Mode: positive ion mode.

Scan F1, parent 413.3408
55.055,7 "C4H7+"
67.055,3 "C5H7+"
69.070,13 "C5H9+"
81.071,20 "C6H9+"
83.086,8 "C6H11+"
93.070,4 "C7H9+"
95.086,16 "C7H11+"
97.101,13 "C7H13+"
105.070,4 "C8H9+"
107.086,9 "C8H11+"
109.101,13 "C8H13+"
121.101,10 "C9H13+"
123.117,4 "C9H15+"
133.101,8 "C10H13+"
135.117,5 "C10H15+"
145.101,4 "C11H13+"
147.117,9 "C11H15+"
149.133,3 "C11H17+"
157.102,5 "C12H13+"
159.117,5 "C12H15+"
161.096,3 "C11H13O+"
161.133,3 "C12H17+"
163.148,4 "C12H19+"
171.116,2 "C13H15+"
175.112,4 "C12H15O+"
199.150,3
395.331,5 "C28H43O+ (loss of H2O)"
413.341,100 "C28H45O2+ (precursor)"
Assignment: Tentatively C=C(CCC(C)C1CCC2C3C(=O)C=C4CC(O)CCC4(C)C3CCC12C)C(C)C or a related isomer (C28H44O2, [M+H]+). Confidence 0.50. CE 27.5.
Candidates for C28H44O2 [M+H]+, with the chance of each: C=C(CCC(C)C1CCC2C3C(=O)C=C4CC(O)CCC4(C)C3CCC12C)C(C)C, p=18%; not listed, p=82%

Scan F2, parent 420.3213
55.055,6 "C4H7+"
67.055,21 "C5H7+"
69.070,9 "C5H9+"
71.086,6 "C5H11+"
77.104,4
79.055,7 "C6H7+"
81.070,30 "C6H9+"
83.086,5 "C6H11+"
93.070,5 "C7H9+"
95.086,22 "C7H11+"
97.102,5 "C7H13+"
107.086,5 "C8H11+"
109.101,7 "C8H13+"
121.101,5 "C9H13+"
123.117,6 "C9H15+"
124.087,28 "C6H10N3+"
279.232,10 "C18H31O2+ (loss of C6H11N3O)"
338.268,34 "C20H36NO3+ (loss of C4H6N2)"
379.295,16 "C22H39N2O3+ (loss of C2H3N)"
403.256,26
420.321,100 "C24H42N3O3+ (precursor)"
Assignment: Tentative composition C24H42N3O3+. Confidence 0.65. CE 27.5.

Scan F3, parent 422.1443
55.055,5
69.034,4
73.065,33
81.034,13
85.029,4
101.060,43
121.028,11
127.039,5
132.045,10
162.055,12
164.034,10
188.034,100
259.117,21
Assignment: Formula candidates: C20H24NO9+ (score 0.84, explains 82%). Top candidate: [M+NH4]+ of C20H20O9. Under C20H24NO9+: main product ions: 188.034 C10H6NO3+, 164.034 C8H6NO3+, 162.055 C9H8NO2+, 127.039 C6H7O3+, 121.028 C7H5O2+, 101.060 C5H9O2+, 85.029 C4H5O2+, 81.034 C5H5O+, 73.065 C4H9O+, 69.034 C4H5O+, 55.055 C4H7+. CE 27.5.

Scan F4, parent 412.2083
60.082,10 "C3H10N+"
86.097,33 "C5H12N+"
104.107,91 "C5H14NO+"
109.102,9 "C8H13+"
125.000,9 "C2H6O4P+"
184.073,100 "C5H15NO4P+"
412.209,58 "C17H35NO8P+ (precursor)"
Assignment: A weak lead: LPC 9:1;O, C17H34NO8P, [M+H]+. Confidence 0.76. CE 27.5.

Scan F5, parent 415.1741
96.081,13
107.049,12 "C7H7O+"
113.108,13
114.091,75
137.059,57 "C8H9O2+"
151.075,8 "C9H11O2+"
161.060,8 "C10H9O2+"
167.070,20 "C9H11O3+"
181.049,19 "C9H9O4+"
189.091,4 "C12H13O2+"
197.096,7 "C14H13O+"
198.068,9
199.076,8 "C13H11O2+"
209.164,16
213.091,25 "C14H13O2+"
215.106,7 "C14H15O2+"
225.091,10 "C15H13O2+ (loss of C8H14O5)"
243.101,20 "C15H15O3+ (loss of C8H12O4)"
273.111,50 "C16H17O4+ (loss of C7H10O3)"
307.097,4
321.112,4 "C20H17O4+ (loss of C3H10O3)"
322.249,4
354.145,4
387.144,11 "C21H23O7+ (loss of C2H4)"
397.164,100 "C23H25O6+ (loss of H2O)"
Assignment: Likely formula C23H26O7 ([M+H]+, ion C23H27O7+). Confidence 0.88. CE 27.5.

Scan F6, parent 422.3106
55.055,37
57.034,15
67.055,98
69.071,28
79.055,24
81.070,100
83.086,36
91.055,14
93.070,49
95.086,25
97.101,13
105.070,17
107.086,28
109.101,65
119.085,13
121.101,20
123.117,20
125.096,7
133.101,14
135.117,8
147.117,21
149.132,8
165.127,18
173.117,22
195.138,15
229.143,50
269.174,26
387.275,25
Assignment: Neutral losses: H2O + NH3 to 387.275. Formula candidates: C21H44NO7+ (score 0.75, explains 90%). Top candidate: [M+NH4]+ of C21H40O7. Under C21H44NO7+: assigned ions: 387.275 C21H39O6+, 229.143 C12H21O4+, 195.138 C12H19O2+, 173.117 C9H17O3+, 165.127 C11H17O+, 149.132 C11H17+, 147.117 C11H15+, 135.117 C10H15+, 133.101 C10H13+, 125.096 C8H13O+, 123.117 C9H15+, 121.101 C9H13+, 119.085 C9H11+, 109.101 C8H13+, 107.086 C8H11+, 105.070 C8H9+, 97.101 C7H13+, 95.086 C7H11+, 93.070 C7H9+, 91.055 C7H7+, 83.086 C6H11+, 81.070 C6H9+, 79.055 C6H7+, 69.071 C5H9+, 67.055 C5H7+, 57.034 C3H5O+, 55.055 C4H7+. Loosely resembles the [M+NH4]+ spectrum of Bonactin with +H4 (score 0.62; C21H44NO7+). CE 27.5.

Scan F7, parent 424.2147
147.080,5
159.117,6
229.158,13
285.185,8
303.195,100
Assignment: Formula candidates: C22H34NO5S+ (score 0.84, explains 100%). Top candidate: [M+H]+ of C22H33NO5S. Under C22H34NO5S+: assigned ions: 303.195 C19H27O3+, 285.185 C19H25O2+, 229.158 C16H21O+, 159.117 C12H15+, 147.080 C10H11O+. CE 27.5.

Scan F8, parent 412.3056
55.055,10 "C4H7+"
60.045,11 "C2H6NO+"
67.055,59 "C5H7+"
69.071,38 "C5H9+"
79.055,24 "C6H7+"
81.070,68 "C6H9+"
84.045,6 "C4H6NO+"
93.070,39 "C7H9+"
95.086,51 "C7H11+"
100.113,14 "C6H14N+"
105.070,11 "C8H9+"
107.086,15 "C8H11+"
109.102,30 "C8H13+"
119.086,23 "C9H11+"
121.101,27 "C9H13+"
131.085,10 "C10H11+"
135.117,7 "C10H15+"
145.101,9 "C11H13+"
149.133,15 "C11H17+"
159.117,8 "C12H15+"
161.132,9 "C12H17+"
194.976,7
261.219,14
278.249,10 "C18H32NO+ (loss of C5H10O4)"
320.259,11 "C20H34NO2+ (loss of C3H8O3)"
335.259,9 "C21H35O3+ (loss of C2H7NO2)"
394.299,55
412.306,100 "C23H42NO5+ (precursor)"
Assignment: Likely formula C23H41NO5 ([M+H]+, ion C23H42NO5+). Confidence 0.82. CE 27.5.

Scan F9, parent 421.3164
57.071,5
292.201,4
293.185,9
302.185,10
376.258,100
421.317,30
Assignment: Neutral losses: C2H7N to 376.258. Fragments with one fitting formula: 57.071 C4H9+. Formula candidates: C23H41N4O3+ (score 0.24, explains 52%). CE 27.5.

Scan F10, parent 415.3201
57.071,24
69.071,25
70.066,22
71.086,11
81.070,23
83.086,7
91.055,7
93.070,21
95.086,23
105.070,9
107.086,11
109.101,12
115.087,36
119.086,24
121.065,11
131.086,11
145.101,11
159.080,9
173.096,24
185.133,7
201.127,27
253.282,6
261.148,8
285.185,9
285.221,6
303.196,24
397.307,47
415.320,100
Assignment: Fragments with one fitting formula: 145.101 C11H13+, 131.086 C10H11+, 121.065 C8H9O+, 119.086 C9H11+, 115.087 C5H11N2O+, 109.101 C8H13+, 107.086 C8H11+, 105.070 C8H9+, 95.086 C7H11+, 93.070 C7H9+, 91.055 C7H7+, 83.086 C6H11+, 81.070 C6H9+, 71.086 C5H11+, 70.066 C4H8N+, 69.071 C5H9+, 57.071 C4H9+. Often a marker: 70.066 (proline immonium); isomers are possible. CE 27.5.

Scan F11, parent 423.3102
67.055,13 "C5H7+"
69.071,7 "C5H9+"
71.050,4 "C4H7O+"
81.070,24 "C6H9+"
83.086,11 "C6H11+"
93.070,19 "C7H9+"
95.086,19 "C7H11+"
97.101,4 "C7H13+"
107.086,16 "C8H11+"
109.065,4 "C7H9O+"
109.101,19 "C8H13+"
119.086,7 "C9H11+"
121.101,14 "C9H13+"
123.080,46 "C8H11O+"
133.101,5 "C10H13+"
135.081,8 "C9H11O+"
135.117,6 "C10H15+"
145.101,8 "C11H13+"
147.116,6 "C11H15+"
151.075,4 "C9H11O2+"
157.101,3 "C12H13+"
161.133,4 "C12H17+"
177.128,5 "C12H17O+"
179.142,38 "C12H19O+"
275.201,14 "C18H27O2+ (loss of C7H16O3)"
303.269,4 "C21H35O+ (loss of C4H8O4)"
331.261,35
423.313,100 "C25H43O5+ (precursor)"
Assignment: Likely formula C25H42O5 ([M+H]+, ion C25H43O5+). Confidence 0.81. CE 27.5.
Candidates for C25H42O5 [M+H]+, with the chance of each: CCCCCc1oc(C=CCCCCCCCCC(=O)OCC(O)CO)c(C)c1C (in silico), p=16%; not listed, p=84%

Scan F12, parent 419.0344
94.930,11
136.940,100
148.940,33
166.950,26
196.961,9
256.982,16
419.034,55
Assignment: Likely inorganic or metal-containing ion. Confidence 0.80. CE 27.5.

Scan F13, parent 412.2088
60.082,12 "C3H10N+"
86.097,34 "C5H12N+"
104.107,83 "C5H14NO+"
109.102,9 "C8H13+"
125.000,16 "C2H6O4P+"
184.073,100 "C5H15NO4P+"
412.208,66 "C17H35NO8P+ (precursor)"
Assignment: A weak lead: LPC 9:1;O, C17H34NO8P, [M+H]+. Confidence 0.76. CE 27.5.

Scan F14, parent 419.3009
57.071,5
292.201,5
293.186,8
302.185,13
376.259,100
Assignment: Formula candidates: C23H39N4O3+ (score 0.66, explains 95%). Top candidate: [M+H]+ of C23H38N4O3. Under C23H39N4O3+: assigned ions: 376.259 C21H34N3O3+, 302.185 C17H24N3O2+, 293.186 C16H25N2O3+, 292.201 C16H26N3O2+, 57.071 C4H9+. CE 27.5.

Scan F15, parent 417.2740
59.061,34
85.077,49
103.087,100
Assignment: Fragments with one fitting formula: 103.087 C4H11N2O+, 85.077 C4H9N2+. CE 27.5.

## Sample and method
Organism listed for the study: Oryza sativa
Instrument: Q Exactive
Dataset: Reference metabolome of Oryza sativa, several tissues, redundant spectra removed
